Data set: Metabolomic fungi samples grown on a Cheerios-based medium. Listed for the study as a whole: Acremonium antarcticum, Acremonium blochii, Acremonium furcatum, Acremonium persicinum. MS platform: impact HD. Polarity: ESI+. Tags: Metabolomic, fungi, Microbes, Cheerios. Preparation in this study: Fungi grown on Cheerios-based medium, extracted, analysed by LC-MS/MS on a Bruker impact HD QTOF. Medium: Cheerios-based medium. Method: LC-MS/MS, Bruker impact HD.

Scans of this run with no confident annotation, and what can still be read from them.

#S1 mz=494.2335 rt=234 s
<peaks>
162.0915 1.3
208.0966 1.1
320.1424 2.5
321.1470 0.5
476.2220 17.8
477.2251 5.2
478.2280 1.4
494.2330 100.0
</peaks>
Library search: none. Formula candidates: C32H32NO4+ (score 0.83, explains 66%). Under C32H32NO4+: fragment formulas: 476.2220 C32H30NO3+, 320.1424 C24H18N+, 208.0966 C11H14NO3+, 162.0915 C10H12NO+. Precursor loses H2O to 476.2220.

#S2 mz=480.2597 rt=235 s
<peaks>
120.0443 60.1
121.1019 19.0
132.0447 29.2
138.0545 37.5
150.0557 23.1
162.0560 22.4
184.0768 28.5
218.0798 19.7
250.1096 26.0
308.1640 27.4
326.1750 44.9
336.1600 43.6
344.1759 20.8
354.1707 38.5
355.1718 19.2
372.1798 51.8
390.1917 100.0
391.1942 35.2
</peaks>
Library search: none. No confident formula. Small ions: 121.1019 C9H13+.

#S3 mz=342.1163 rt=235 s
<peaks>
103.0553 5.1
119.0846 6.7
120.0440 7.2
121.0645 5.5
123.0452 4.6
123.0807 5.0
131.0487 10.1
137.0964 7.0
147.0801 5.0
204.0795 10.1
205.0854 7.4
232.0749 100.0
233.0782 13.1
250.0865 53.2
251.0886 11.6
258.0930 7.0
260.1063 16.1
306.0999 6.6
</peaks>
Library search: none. No confident formula. Small ions: 137.0964 C9H13O+.

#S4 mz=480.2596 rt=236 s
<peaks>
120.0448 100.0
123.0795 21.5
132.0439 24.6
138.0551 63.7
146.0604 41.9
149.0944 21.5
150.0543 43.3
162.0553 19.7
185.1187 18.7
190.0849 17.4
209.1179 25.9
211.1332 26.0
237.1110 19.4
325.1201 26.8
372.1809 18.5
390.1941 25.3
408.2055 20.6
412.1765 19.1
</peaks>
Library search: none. No confident formula. Small ions: 138.0551 C7H8NO2+.

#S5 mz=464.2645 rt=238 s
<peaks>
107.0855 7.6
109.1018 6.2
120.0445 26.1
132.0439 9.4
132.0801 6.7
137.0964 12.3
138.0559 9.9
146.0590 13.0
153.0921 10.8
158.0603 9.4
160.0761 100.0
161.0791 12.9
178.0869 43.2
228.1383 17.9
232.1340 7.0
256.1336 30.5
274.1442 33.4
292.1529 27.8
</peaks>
Tentative composition C25H38NO7+.
Assigned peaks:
  m/z 107.0855 C8H11+
  m/z 109.1018 C8H13+
  m/z 120.0445 C7H6NO+
  m/z 132.0439 C8H6NO+
  m/z 132.0801 C9H10N+
  m/z 137.0964 C9H13O+
  m/z 138.0559 C7H8NO2+
  m/z 158.0603 C10H8NO+
  m/z 160.0761 C10H10NO+
  m/z 178.0869 C10H12NO2+
  m/z 228.1383 C15H18NO+
  m/z 232.1340 C14H18NO2+
  m/z 256.1336 C16H18NO2+
  m/z 274.1442 C16H20NO3+

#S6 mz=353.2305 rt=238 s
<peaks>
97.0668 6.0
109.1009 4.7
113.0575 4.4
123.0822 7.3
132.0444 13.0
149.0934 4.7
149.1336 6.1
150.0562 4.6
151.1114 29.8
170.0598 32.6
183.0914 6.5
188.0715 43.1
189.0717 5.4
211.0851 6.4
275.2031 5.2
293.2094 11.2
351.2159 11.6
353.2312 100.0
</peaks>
Tentative composition C18H34NaO5+. A better scan would help confirm this.

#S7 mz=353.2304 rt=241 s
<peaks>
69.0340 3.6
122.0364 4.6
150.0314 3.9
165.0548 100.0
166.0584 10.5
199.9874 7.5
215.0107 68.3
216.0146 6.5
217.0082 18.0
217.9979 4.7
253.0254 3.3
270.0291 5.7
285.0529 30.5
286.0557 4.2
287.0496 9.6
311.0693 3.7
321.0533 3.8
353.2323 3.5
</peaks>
Tentative composition C18H34NaO5+. A better scan would help confirm this. Some main peaks are unassigned, so the spectrum may be mixed.

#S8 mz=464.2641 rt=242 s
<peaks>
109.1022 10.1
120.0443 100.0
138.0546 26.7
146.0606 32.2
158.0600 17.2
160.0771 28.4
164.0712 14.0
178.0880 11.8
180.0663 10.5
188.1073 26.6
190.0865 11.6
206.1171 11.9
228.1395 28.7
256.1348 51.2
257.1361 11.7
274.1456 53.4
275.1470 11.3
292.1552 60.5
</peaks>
Tentative composition C25H38NO7+.
Assigned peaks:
  m/z 109.1022 C8H13+
  m/z 120.0443 C7H6NO+
  m/z 138.0546 C7H8NO2+
  m/z 146.0606 C9H8NO+
  m/z 158.0600 C10H8NO+
  m/z 164.0712 C9H10NO2+
  m/z 180.0663 C9H10NO3+
  m/z 188.1073 C12H14NO+
  m/z 190.0865 C11H12NO2+
  m/z 206.1171 C12H16NO2+
  m/z 228.1395 C15H18NO+
  m/z 292.1552 C16H22NO4+

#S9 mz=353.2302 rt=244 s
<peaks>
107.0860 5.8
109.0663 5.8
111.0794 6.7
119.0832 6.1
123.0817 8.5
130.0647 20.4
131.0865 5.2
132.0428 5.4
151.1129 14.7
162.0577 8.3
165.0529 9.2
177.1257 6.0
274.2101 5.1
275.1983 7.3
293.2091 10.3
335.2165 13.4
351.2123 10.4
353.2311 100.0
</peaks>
Tentative composition C18H34NaO5+. A better scan would help confirm this.

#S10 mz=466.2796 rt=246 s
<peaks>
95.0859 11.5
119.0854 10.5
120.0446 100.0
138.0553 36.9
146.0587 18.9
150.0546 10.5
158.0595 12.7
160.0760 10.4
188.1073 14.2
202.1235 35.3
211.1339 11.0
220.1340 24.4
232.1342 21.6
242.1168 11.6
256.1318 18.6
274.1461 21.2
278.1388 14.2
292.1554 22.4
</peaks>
Tentative composition C25H40NO7+.
Assigned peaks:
  m/z 95.0859 C7H11+
  m/z 119.0854 C9H11+
  m/z 150.0546 C8H8NO2+
  m/z 158.0595 C10H8NO+
  m/z 160.0760 C10H10NO+
  m/z 188.1073 C12H14NO+
  m/z 202.1235 C13H16NO+
  m/z 211.1339 C12H19O3+
  m/z 220.1340 C13H18NO2+
  m/z 232.1342 C14H18NO2+
  m/z 242.1168 C15H16NO2+
  m/z 256.1318 C13H20O5+•
  m/z 278.1388 C15H20NO4+
  m/z 292.1554 C16H22NO4+

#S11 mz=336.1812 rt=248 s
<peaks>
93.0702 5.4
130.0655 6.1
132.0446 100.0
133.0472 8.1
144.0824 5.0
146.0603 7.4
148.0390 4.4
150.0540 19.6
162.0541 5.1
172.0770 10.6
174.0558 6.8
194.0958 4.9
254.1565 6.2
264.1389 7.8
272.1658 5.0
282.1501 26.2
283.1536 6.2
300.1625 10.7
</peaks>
Tentative composition C18H26NO5+.
Assigned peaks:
  m/z 93.0702 C7H9+
  m/z 130.0655 C9H8N+
  m/z 132.0446 C8H6NO+
  m/z 146.0603 C9H8NO+
  m/z 148.0390 C8H6NO2+
  m/z 162.0541 C9H8NO2+
  m/z 174.0558 C10H8NO2+
  m/z 264.1389 C18H18NO+ (loss of H8O4)
  m/z 272.1658 C17H22NO2+ (loss of CH2O2 + H2O)
  m/z 282.1501 C18H20NO2+ (loss of 3 H2O)

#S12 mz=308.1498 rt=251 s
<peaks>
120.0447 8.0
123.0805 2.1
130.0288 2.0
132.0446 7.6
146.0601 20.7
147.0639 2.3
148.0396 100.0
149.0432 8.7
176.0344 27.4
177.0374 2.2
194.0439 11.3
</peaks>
C16H22NO5+; most likely C16H21NO5 as [M+H]+. No structure assigned.
Assigned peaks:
  m/z 120.0447 C7H6NO+
  m/z 132.0446 C8H6NO+
  m/z 146.0601 C9H8NO+
  m/z 148.0396 C8H6NO2+
  m/z 176.0344 C9H6NO3+

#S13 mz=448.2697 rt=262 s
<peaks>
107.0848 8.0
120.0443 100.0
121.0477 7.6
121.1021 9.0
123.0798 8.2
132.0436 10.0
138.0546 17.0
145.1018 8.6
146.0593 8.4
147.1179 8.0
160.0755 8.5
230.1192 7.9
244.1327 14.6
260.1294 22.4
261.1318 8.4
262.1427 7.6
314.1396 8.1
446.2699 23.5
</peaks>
Tentative composition C25H38NO6+.
Assigned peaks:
  m/z 107.0848 C8H11+
  m/z 120.0443 C7H6NO+
  m/z 121.1021 C9H13+
  m/z 132.0436 C8H6NO+
  m/z 138.0546 C7H8NO2+
  m/z 145.1018 C11H13+
  m/z 146.0593 C9H8NO+
  m/z 147.1179 C11H15+
  m/z 160.0755 C10H10NO+
  m/z 244.1327 C15H18NO2+
  m/z 260.1294 C15H18NO3+

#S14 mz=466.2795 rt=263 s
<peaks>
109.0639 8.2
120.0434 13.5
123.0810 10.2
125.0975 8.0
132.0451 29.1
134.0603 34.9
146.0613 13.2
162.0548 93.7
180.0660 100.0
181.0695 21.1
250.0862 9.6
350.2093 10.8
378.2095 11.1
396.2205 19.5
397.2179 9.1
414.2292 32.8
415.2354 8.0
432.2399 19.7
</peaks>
Tentative composition C25H40NO7+.
Assigned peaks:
  m/z 109.0639 C7H9O+
  m/z 132.0451 C8H6NO+
  m/z 134.0603 C8H8NO+
  m/z 162.0548 C9H8NO2+
  m/z 180.0660 C9H10NO3+
  m/z 250.0862 C16H12NO2+
  m/z 350.2093 C20H30O5+•
  m/z 414.2292 C24H32NO5+ (loss of CH8O2)
  m/z 432.2399 C24H34NO6+ (loss of CH6O)

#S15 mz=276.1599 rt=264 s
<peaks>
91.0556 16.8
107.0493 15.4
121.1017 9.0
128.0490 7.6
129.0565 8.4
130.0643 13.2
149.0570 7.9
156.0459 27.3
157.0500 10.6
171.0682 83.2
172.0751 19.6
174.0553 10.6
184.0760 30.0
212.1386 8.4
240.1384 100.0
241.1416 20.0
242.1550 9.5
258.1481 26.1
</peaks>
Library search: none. Formula candidates: C16H22NO3+ (score 0.93, explains 56%). If right, neutral C16H21NO3, [M+H]+. Under C16H22NO3+: fragment formulas: 258.1481 C16H20NO2+, 240.1384 C16H18NO+, 174.0553 C10H8NO2+, 172.0751 C11H10NO+, 130.0643 C9H8N+, 128.0490 C9H6N+, 121.1017 C9H13+, 107.0493 C7H7O+. Precursor loses H2O to 258.1481, 2 H2O to 240.1384.

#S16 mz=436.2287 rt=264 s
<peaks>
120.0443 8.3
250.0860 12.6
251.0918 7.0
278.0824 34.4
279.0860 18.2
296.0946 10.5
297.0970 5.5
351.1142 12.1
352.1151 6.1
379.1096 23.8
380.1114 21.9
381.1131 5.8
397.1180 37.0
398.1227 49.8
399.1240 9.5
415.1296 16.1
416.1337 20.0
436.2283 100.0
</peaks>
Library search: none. No confident formula.

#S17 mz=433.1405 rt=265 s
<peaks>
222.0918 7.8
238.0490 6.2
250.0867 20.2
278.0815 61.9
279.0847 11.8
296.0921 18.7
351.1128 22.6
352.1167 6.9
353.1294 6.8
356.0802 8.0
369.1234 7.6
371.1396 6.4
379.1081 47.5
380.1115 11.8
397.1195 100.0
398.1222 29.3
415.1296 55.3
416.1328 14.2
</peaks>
C24H21N2O6+; most likely C24H20N2O6 as [M+H]+. No structure assigned.
Assigned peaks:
  m/z 222.0918 C15H12NO+
  m/z 238.0490 C14H8NO3+
  m/z 250.0867 C16H12NO2+
  m/z 278.0815 C17H12NO3+
  m/z 296.0921 C17H14NO4+
  m/z 351.1128 C23H15N2O2+ (loss of CH6O4)
  m/z 353.1294 C23H17N2O2+ (loss of CH4O4)
  m/z 369.1234 C23H17N2O3+ (loss of CH2O2 + H2O)
  m/z 371.1396 C23H19N2O3+ (loss of CH2O3)
  m/z 379.1081 C24H15N2O3+ (loss of 3 H2O)
  m/z 397.1195 C24H17N2O4+ (loss of 2 H2O)
  m/z 415.1296 C24H19N2O5+ (loss of H2O)

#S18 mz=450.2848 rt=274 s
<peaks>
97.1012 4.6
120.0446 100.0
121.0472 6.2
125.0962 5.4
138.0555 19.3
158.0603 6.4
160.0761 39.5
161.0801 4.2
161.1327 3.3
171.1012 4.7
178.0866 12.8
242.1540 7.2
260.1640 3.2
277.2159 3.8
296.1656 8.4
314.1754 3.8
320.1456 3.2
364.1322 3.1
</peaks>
Tentative composition C25H40NO6+.
Assigned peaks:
  m/z 97.1012 C7H13+
  m/z 120.0446 C7H6NO+
  m/z 125.0962 C8H13O+
  m/z 138.0555 C7H8NO2+
  m/z 158.0603 C10H8NO+
  m/z 160.0761 C10H10NO+
  m/z 171.1012 C9H15O3+
  m/z 178.0866 C10H12NO2+
  m/z 242.1540 C16H20NO+

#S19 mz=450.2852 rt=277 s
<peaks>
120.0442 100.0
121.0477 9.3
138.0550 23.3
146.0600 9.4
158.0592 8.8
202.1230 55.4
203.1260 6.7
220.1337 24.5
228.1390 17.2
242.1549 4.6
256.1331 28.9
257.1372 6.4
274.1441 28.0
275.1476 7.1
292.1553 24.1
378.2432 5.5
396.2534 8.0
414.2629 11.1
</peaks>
Tentative composition C25H40NO6+.
Assigned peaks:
  m/z 120.0442 C7H6NO+
  m/z 138.0550 C7H8NO2+
  m/z 146.0600 C9H8NO+
  m/z 202.1230 C13H16NO+
  m/z 220.1337 C13H18NO2+
  m/z 228.1390 C15H18NO+
  m/z 242.1549 C16H20NO+
  m/z 274.1441 C16H20NO3+
  m/z 292.1553 C16H22NO4+
  m/z 378.2432 C25H32NO2+ (loss of H8O4)
  m/z 396.2534 C25H34NO3+ (loss of 3 H2O)
  m/z 414.2629 C25H36NO4+ (loss of 2 H2O)

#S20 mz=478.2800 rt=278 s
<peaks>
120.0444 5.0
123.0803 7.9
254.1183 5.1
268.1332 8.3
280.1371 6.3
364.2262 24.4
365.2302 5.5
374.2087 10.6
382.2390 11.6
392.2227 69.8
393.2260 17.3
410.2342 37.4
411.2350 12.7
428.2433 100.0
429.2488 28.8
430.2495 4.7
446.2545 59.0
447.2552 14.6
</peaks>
Tentative composition C26H40NO7+.
Assigned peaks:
  m/z 120.0444 C7H6NO+
  m/z 254.1183 C16H16NO2+
  m/z 364.2262 C24H30NO2+
  m/z 374.2087 C22H30O5+•
  m/z 382.2390 C24H32NO3+ (loss of C2H8O4)
  m/z 392.2227 C25H30NO3+ (loss of CH10O4)
  m/z 410.2342 C25H32NO4+ (loss of CH8O3)
  m/z 428.2433 C25H34NO5+ (loss of CH6O2)
  m/z 446.2545 C25H36NO6+ (loss of CH4O)

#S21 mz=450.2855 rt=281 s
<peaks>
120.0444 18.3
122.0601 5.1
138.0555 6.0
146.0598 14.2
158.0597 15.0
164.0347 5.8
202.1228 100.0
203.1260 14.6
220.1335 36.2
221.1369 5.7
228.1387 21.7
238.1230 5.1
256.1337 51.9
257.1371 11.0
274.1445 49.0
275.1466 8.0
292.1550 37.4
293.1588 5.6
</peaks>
Tentative composition C25H40NO6+.
Assigned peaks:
  m/z 120.0444 C7H6NO+
  m/z 122.0601 C7H8NO+
  m/z 138.0555 C7H8NO2+
  m/z 146.0598 C9H8NO+
  m/z 158.0597 C10H8NO+
  m/z 164.0347 C8H6NO3+
  m/z 202.1228 C13H16NO+
  m/z 220.1335 C13H18NO2+
  m/z 228.1387 C15H18NO+
  m/z 238.1230 C16H16NO+
  m/z 274.1445 C16H20NO3+
  m/z 292.1550 C16H22NO4+

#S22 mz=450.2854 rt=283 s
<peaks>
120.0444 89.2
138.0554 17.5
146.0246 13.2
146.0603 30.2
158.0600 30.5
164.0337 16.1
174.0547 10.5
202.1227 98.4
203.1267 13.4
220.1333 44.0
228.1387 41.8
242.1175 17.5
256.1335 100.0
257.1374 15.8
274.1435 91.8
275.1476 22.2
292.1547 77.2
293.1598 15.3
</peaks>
Tentative composition C25H40NO6+.
Assigned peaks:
  m/z 120.0444 C7H6NO+
  m/z 138.0554 C7H8NO2+
  m/z 146.0603 C9H8NO+
  m/z 158.0600 C10H8NO+
  m/z 164.0337 C8H6NO3+
  m/z 174.0547 C10H8NO2+
  m/z 202.1227 C13H16NO+
  m/z 220.1333 C13H18NO2+
  m/z 228.1387 C15H18NO+
  m/z 242.1175 C15H16NO2+
  m/z 274.1435 C16H20NO3+
  m/z 292.1547 C16H22NO4+

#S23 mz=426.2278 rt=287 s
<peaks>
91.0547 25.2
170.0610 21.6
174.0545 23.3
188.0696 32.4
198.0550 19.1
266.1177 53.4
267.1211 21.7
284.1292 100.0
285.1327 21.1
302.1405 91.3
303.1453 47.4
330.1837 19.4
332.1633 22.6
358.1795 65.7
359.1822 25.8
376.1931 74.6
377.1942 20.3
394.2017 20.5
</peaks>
Composition C25H32NO5+; not identified further.

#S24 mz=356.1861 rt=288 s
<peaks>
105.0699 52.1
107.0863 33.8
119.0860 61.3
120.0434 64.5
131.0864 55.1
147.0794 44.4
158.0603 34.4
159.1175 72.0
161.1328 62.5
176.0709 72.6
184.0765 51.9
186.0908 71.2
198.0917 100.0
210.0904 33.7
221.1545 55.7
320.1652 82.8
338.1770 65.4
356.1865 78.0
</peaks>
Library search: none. No confident formula. Precursor loses 2 H2O to 320.1652. Small ions: 161.1328 C12H17+, 159.1175 C12H15+, 119.0860 C9H11+, 107.0863 C8H11+, 105.0699 C8H9+.

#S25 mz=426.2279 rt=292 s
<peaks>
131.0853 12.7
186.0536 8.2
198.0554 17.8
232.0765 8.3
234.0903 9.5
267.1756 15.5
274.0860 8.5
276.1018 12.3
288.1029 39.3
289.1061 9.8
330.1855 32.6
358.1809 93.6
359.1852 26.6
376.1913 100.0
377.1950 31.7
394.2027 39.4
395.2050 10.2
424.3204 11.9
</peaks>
Tentative composition C25H32NO5+.
Assigned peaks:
  m/z 131.0853 C10H11+
  m/z 198.0554 C12H8NO2+
  m/z 232.0765 C16H10NO+
  m/z 267.1756 C19H23O+
  m/z 330.1855 C23H24NO+ (loss of C2H8O4)
  m/z 358.1809 C24H24NO2+ (loss of CH8O3)
  m/z 376.1913 C24H26NO3+ (loss of CH6O2)
  m/z 394.2027 C24H28NO4+ (loss of CH4O)
